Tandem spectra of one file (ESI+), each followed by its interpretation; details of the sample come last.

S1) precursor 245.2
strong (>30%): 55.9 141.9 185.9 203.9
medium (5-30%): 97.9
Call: Likely inorganic or metal-containing ion. This scan alone may not settle the call. Elutes at 8.7 min.

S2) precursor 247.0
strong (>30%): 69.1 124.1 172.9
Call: Likely inorganic or metal-containing ion. This scan alone may not settle the call. Elutes at 8.7 min.

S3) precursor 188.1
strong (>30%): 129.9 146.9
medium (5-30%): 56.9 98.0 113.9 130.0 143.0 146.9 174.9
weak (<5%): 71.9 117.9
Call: Likely inorganic or metal-containing ion. This scan alone may not settle the call. Elutes at 8.7 min.

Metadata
Acquired on: ABI Sciex 5600 TripleTOF
Study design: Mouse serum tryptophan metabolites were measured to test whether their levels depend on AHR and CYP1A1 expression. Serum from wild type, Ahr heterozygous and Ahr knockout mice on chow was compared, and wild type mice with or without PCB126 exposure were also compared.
Run type: standard
Sample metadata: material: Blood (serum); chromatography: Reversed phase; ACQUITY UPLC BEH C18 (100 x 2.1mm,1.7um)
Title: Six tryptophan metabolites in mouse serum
